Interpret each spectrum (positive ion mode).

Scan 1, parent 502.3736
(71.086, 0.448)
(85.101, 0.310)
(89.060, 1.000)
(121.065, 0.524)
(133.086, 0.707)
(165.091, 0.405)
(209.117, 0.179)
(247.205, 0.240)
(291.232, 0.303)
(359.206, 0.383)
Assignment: [M+NH4]+ of C27H48O7; a weak lead is CCCCCCCCCc1ccc(OCCOCCOCCOCCOCCOCCO)cc1 or something close to it. Likely class: Benzene and substituted derivatives. Confidence 0.51. It comes off at 6.9 min.
Fragment ions: m/z 359.206 C18H31O7+; m/z 247.205 C17H27O+; m/z 209.117 C12H17O3+; m/z 165.091 C10H13O2+; m/z 121.065 C8H9O+; m/z 85.101 C6H13+; m/z 71.086 C5H11+
Chance of each structure for C27H48O7 [M+NH4]+: CCCCCCC(C)(C)c1ccc(OCCOCCOCCOCCOCCOCCO)cc1 (0.21); CCCCCCCCCc1ccc(OCCOCCOCCOCCOCCOCCO)cc1 (0.14); something else (0.65)

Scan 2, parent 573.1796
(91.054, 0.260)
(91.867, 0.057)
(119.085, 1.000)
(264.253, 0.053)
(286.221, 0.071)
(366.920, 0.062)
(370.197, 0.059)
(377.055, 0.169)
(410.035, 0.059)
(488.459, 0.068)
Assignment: Low-mass fragments fit 119.085 C9H11+, 91.054 C7H7+. Often a marker: 91.054 (benzyl or tropylium); isomers are possible. It comes off at 5.6 min.

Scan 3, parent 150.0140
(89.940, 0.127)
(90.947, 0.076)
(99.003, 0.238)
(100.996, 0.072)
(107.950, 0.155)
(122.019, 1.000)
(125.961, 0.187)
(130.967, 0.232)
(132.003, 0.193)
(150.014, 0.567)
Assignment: Precursor loses H2O to 132.003, CO to 122.019. It comes off at 1.8 min.

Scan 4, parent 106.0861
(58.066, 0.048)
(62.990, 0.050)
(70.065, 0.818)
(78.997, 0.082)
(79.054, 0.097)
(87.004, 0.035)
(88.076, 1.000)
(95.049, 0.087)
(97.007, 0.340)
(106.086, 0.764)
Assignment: [M+H]+ of C4H11NO2; best candidate, uncertain: Diethanolamine, OCCNCCO. This spectrum alone may not be enough to confirm it. Confidence 0.61. It comes off at 0.3 min.
Fragment ions: m/z 106.086 precursor; m/z 88.076 C4H10NO+ loss of H2O; m/z 70.065 C4H8N+ loss of 2 H2O; m/z 58.066 C3H8N+ loss of CH4O2
Chance of each structure for C4H11NO2 [M+H]+: Diethanolamine, OCCNCCO (0.61); something else (0.39)

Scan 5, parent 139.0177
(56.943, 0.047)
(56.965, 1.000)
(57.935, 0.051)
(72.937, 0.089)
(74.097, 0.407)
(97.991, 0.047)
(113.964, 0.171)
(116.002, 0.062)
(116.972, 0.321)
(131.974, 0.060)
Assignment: Likely inorganic or metal-containing ion. Confidence 0.80. It comes off at 6.2 min.

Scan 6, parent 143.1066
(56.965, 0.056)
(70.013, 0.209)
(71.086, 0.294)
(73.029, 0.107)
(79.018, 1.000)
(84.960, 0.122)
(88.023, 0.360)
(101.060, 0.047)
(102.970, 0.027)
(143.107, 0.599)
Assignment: C8H15O2+; most likely C8H14O2 as [M+H]+. No structure assigned. Much of the strong signal is not assigned to this ion. It comes off at 6.5 min.

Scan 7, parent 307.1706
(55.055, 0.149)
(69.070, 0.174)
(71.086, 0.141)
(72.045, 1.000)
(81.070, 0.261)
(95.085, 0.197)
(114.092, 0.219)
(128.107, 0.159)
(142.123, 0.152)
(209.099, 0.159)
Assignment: Low-mass fragments fit 142.123 C8H16NO+, 114.092 C6H12NO+, 95.085 C7H11+, 81.070 C6H9+, 72.045 C3H6NO+, 71.086 C5H11+, 69.070 C5H9+, 55.055 C4H7+. It comes off at 6.6 min.

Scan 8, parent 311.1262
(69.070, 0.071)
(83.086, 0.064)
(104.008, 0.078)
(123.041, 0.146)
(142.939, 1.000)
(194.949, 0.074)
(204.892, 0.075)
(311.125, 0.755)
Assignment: Low-mass fragments fit 83.086 C6H11+, 69.070 C5H9+. It comes off at 5.7 min.

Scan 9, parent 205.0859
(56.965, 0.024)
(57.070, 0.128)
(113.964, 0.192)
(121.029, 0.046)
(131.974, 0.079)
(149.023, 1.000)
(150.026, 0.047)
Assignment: [M+H-H2O]+ of C12H14O4, probably Monobutyl phthalate, CCCCOC(=O)c1ccccc1C(=O)O. Likely class: Benzene and substituted derivatives. Confidence 0.73. It comes off at 6.6 min.
Fragment ions: m/z 149.023 C8H5O3+ (piece *C(=O)c1ccccc1C(=O)O); m/z 121.029 C7H5O2+ (piece *c1ccccc1C(=O)O); m/z 57.070 C4H9+ (piece *CCCC)
Chance of each structure for C12H14O4 [M+H-H2O]+: Monobutyl phthalate, CCCCOC(=O)c1ccccc1C(=O)O (0.73); something else (0.27)

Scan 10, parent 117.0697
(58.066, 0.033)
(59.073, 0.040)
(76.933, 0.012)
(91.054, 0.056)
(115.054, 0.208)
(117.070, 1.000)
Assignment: Composition C9H9+; not identified further. It comes off at 6.1 min.

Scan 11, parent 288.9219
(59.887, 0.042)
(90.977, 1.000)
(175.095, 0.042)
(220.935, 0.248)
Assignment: Likely inorganic or metal-containing ion. Confidence 0.65. It comes off at 4.2 min.

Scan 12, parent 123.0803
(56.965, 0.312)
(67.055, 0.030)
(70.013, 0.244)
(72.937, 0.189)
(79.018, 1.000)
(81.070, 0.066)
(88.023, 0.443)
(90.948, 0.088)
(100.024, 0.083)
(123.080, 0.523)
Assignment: C8H11O+; most likely C8H10O as [M+H]+. No structure assigned. It comes off at 6.9 min.

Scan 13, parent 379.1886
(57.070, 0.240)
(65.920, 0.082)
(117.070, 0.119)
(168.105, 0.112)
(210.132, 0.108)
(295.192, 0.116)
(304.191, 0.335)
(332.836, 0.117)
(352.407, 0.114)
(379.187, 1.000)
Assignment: Low-mass fragments fit 117.070 C9H9+, 57.070 C4H9+. It comes off at 5.4 min.

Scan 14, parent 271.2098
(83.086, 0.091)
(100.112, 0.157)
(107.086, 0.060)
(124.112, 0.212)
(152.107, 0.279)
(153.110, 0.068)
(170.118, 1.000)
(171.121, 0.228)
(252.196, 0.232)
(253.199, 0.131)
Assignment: C15H28NO3+; most likely C15H27NO3 as [M+H]+. No structure assigned. The selected precursor is its M+1 isotope peak. Confidence 0.76. It comes off at 4.4 min.

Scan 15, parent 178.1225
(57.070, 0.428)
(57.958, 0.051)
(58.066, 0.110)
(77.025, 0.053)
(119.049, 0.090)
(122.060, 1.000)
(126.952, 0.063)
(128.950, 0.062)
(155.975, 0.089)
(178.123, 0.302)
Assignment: [M+H]+ of C11H15NO; best candidate, uncertain: n-tert-butyl-alpha-phenylnitrone, CC(C)(C)[N+]([O-])=Cc1ccccc1. Confidence 0.57. It comes off at 5.7 min.
Fragment ions: m/z 178.123 precursor; m/z 122.060 C7H8NO+ loss of C4H8; m/z 119.049 C8H7O+ loss of C3H9N; m/z 58.066 C3H8N+; m/z 57.070 C4H9+
Chance of each structure for C11H15NO [M+H]+: n-tert-butyl-alpha-phenylnitrone, CC(C)(C)[N+]([O-])=Cc1ccccc1 (0.57); something else (0.43)

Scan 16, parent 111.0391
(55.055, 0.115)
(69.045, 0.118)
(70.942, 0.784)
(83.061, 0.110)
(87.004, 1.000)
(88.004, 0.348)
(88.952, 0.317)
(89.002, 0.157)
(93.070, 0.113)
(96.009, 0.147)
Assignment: No confident match or formula. It comes off at 4.5 min.

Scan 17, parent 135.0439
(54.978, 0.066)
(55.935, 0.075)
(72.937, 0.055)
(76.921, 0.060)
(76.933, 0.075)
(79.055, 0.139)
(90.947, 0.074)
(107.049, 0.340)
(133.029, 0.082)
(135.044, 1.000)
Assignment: Composition C8H7O2+; not identified further. May be an in-source fragment. It comes off at 2.0 min.

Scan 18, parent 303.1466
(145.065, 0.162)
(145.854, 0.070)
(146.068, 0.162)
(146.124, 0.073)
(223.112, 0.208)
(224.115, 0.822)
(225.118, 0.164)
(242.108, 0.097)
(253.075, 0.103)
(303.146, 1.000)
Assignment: Candidate ion formulas, none certain: C13H24N2O4P+, score 0.30. It comes off at 6.7 min.

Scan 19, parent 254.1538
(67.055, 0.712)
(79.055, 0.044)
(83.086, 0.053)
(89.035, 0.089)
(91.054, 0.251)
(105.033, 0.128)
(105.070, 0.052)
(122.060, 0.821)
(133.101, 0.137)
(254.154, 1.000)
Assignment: [M+H]+ of C17H19NO; best candidate, uncertain: N-(2-methyl-1-phenylpropan-2-yl)benzamide, CC(C)(Cc1ccccc1)NC(=O)c1ccccc1. Likely class: Benzene and substituted derivatives. Confidence 0.56. It comes off at 5.4 min.
Fragment ions: m/z 254.154 precursor; m/z 133.101 C10H13+; m/z 122.060 C7H8NO+; m/z 105.070 C8H9+; m/z 105.033 C7H5O+; m/z 91.054 C7H7+; m/z 83.086 C6H11+; m/z 79.055 C6H7+; m/z 67.055 C5H7+
Chance of each structure for C17H19NO [M+H]+: N-(2-methyl-1-phenylpropan-2-yl)benzamide, CC(C)(Cc1ccccc1)NC(=O)c1ccccc1 (0.56); something else (0.44)

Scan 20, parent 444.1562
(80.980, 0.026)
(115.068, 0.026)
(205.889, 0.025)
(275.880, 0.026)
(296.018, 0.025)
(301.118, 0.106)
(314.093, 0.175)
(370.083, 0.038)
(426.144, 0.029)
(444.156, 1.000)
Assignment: Precursor loses H2O to 426.144. It comes off at 3.7 min.

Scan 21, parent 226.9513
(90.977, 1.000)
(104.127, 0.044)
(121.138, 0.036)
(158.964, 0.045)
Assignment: Likely inorganic or metal-containing ion. Confidence 0.65. It comes off at 6.2 min.

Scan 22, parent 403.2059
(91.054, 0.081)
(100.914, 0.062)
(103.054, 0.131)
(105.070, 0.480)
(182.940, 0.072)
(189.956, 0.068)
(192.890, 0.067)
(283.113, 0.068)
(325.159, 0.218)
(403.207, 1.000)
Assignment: Precursor loses C6H6 to 325.159. Candidate ion formulas, none certain: C30H27O+, score 0.53. If C30H27O+: main product ions: 325.159 C24H21O+, 283.113 C21H15O+, 105.070 C8H9+, 103.054 C8H7+, 91.054 C7H7+. It comes off at 6.5 min.

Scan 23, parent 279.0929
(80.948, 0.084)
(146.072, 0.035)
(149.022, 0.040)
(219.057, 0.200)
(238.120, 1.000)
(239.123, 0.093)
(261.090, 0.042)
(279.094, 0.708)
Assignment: Ion formula probably C18H16OP+. This spectrum alone may not be enough to confirm it. Much of the strong signal is not assigned to this ion. It comes off at 4.8 min.

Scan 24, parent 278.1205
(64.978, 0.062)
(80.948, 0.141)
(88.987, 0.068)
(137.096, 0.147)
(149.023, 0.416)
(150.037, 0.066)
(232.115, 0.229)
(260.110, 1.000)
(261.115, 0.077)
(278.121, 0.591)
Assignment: C15H20NO2S+; most likely C15H19NO2S as [M+H]+. No structure assigned. This scan alone may not settle the call. Confidence 0.92. It comes off at 5.3 min.
Fragment ions: m/z 278.121 precursor; m/z 260.110 C15H18NOS+ loss of H2O; m/z 232.115 C14H18NS+ loss of CH2O2; m/z 150.037 C8H8NS+; m/z 137.096 C9H13O+
Chance of each structure for C15H19NO2S [M+H]+: O=C(O)CCCCCCCc1nc2ccccc2s1 (in silico) (0.16); something else (0.84)

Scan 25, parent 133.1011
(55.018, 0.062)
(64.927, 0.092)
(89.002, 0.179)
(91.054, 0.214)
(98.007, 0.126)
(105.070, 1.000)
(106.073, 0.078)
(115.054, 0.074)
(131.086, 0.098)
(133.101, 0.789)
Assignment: Ion formula probably C10H13+. This spectrum alone may not be enough to confirm it. Confidence 0.80. It comes off at 6.7 min.
Fragment ions: m/z 133.101 precursor; m/z 105.070 C8H9+ loss of C2H4; m/z 91.054 C7H7+ loss of C3H6

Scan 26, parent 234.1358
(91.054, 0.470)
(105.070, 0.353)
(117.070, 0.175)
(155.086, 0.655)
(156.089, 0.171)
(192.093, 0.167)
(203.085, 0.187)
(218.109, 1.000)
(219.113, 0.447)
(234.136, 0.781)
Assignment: No annotation. It comes off at 6.1 min.

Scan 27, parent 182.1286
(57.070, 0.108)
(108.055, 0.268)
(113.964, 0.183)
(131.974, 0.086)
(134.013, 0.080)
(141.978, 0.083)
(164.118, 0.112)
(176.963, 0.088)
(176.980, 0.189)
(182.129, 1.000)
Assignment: Precursor loses H2O to 164.118. Low-mass fragments fit 164.118 C9H14N3+, 108.055 C5H6N3+, 57.070 C4H9+. It comes off at 2.6 min.

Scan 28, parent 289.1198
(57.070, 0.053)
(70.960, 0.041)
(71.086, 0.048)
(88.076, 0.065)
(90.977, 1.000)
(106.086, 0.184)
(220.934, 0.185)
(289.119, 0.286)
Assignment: Low-mass fragments fit 106.086 C4H12NO2+, 88.076 C4H10NO+, 57.070 C4H9+. It comes off at 5.1 min.

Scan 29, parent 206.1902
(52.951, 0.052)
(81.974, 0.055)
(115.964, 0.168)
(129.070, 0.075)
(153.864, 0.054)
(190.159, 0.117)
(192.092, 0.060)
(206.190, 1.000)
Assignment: Ion formula probably C14H24N+. This scan alone may not settle the call. It comes off at 5.7 min.

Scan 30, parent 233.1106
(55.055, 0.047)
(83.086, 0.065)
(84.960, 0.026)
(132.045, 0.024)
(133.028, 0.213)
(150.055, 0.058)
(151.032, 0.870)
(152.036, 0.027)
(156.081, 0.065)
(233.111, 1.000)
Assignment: Ion formula probably C13H17N2S+. This spectrum alone may not be enough to confirm it. Confidence 0.83. It comes off at 4.1 min.
Fragment ions: m/z 233.111 precursor; m/z 156.081 C11H10N+ loss of C2H7NS; m/z 151.032 C7H7N2S+ loss of C6H10; m/z 83.086 C6H11+; m/z 55.055 C4H7+
Chance of each structure for C13H16N2S [M+H]+: N-Cyclohexyl-1,3-benzothiazol-2-amine, c1ccc2sc(NC3CCCCC3)nc2c1 (0.24); something else (0.76)

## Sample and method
Species: Marinobacter
Acquired on: Q Exactive
Preparation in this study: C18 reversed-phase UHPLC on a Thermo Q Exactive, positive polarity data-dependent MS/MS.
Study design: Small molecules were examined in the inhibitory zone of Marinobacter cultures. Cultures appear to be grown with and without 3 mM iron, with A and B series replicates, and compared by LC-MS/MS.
Data set: Bacterial inhibitory zone exp 20190118
MassIVE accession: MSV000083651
